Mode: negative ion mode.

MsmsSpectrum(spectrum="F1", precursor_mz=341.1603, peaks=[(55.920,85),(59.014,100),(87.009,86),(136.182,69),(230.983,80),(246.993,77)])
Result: Best ion formula, uncertain: C17H25O7-. A better scan would help confirm this. The spectrum may be mixed. Retention 514 s. CE 30.

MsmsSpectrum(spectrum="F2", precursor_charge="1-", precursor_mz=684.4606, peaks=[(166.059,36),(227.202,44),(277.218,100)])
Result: Likely the lipid PE 32:3 (C37H68NO8P, [M-H]-). Retention 514 s. CE 30.
Peak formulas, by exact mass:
- 227.202: C14H27O2-

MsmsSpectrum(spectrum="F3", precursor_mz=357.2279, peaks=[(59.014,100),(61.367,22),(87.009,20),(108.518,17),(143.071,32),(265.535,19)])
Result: Best ion formula, uncertain: C19H33O6-. The spectrum may be mixed. Retention 514 s. CE 30.
Peak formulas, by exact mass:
- 143.071: C7H11O3-
- 87.009: C3H3O3-
- 59.014: C2H3O2-

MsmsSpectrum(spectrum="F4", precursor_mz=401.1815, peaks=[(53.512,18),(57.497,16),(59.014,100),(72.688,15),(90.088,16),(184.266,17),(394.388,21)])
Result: Best ion formula, uncertain: C19H29O9-. Some main peaks are unassigned, so the spectrum may be mixed. The spectrum may be mixed. Retention 514 s. CE 30.

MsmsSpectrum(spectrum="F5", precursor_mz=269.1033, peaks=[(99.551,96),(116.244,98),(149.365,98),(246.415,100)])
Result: Best ion formula, uncertain: C13H17O6-. A better scan would help confirm this. The spectrum may be mixed. Retention 514 s. CE 30.

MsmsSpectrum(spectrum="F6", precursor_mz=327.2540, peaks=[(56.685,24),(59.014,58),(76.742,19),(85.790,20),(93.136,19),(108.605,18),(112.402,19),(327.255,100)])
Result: The ion is C19H35O4-. A better scan would help confirm this. The spectrum may be mixed. Retention 514 s. CE 30.

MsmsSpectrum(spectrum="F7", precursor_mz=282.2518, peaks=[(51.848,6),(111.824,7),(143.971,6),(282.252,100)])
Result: Best ion formula, uncertain: C18H33O2-. What was isolated is the M+1 isotope of that ion. Retention 515 s. CE 30.

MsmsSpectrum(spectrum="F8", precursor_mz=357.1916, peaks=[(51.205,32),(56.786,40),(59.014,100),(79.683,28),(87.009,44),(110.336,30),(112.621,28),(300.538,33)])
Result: The ion is C18H29O7-. Some main peaks are unassigned, so the spectrum may be mixed. The spectrum may be mixed. Retention 515 s. CE 30.

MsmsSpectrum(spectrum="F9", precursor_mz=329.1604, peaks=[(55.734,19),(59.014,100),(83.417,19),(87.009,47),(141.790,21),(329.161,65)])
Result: Best ion formula, uncertain: C16H25O7-. Retention 515 s. CE 30.
Peak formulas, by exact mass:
- 329.161: precursor
- 87.009: C3H3O3-
- 59.014: C2H3O2-

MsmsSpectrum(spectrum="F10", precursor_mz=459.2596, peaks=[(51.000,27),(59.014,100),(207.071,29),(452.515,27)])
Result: Best ion formula, uncertain: C23H39O9-. A better scan would help confirm this. The spectrum may be mixed. Retention 516 s. CE 30.
Peak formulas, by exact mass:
- 59.014: C2H3O2-

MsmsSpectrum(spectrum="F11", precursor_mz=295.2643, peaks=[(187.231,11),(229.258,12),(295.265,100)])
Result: The ion is C19H35O2-. May be an in-source fragment. The spectrum may be mixed. Retention 516 s. CE 30.

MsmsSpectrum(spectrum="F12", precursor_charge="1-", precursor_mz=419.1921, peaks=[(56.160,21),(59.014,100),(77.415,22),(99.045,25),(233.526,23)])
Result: The ion is C19H31O10-. A better scan would help confirm this. The spectrum may be mixed. Retention 516 s. CE 30.
Peak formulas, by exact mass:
- 99.045: C5H7O2-
- 59.014: C2H3O2-

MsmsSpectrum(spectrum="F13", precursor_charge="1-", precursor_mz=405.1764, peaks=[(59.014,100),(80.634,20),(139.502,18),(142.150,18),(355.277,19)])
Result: Best ion formula, uncertain: C18H29O10-. The spectrum may be mixed. Retention 516 s. CE 30.
Peak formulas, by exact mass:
- 59.014: C2H3O2-

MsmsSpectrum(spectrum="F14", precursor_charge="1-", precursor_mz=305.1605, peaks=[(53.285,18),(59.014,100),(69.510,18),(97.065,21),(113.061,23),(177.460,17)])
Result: The ion is C14H25O7-. Retention 516 s. CE 30.
Peak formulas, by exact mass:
- 113.061: C6H9O2-
- 97.065: C6H9O-
- 59.014: C2H3O2-

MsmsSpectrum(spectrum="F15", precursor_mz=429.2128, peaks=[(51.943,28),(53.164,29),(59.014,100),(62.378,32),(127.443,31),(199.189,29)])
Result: Best ion formula, uncertain: C21H33O9-. A better scan would help confirm this. Some main peaks are unassigned, so the spectrum may be mixed. The spectrum may be mixed. Retention 516 s. CE 30.

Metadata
Mass spectrometer: Thermo Orbitrap ID-X Tribrid
Sample: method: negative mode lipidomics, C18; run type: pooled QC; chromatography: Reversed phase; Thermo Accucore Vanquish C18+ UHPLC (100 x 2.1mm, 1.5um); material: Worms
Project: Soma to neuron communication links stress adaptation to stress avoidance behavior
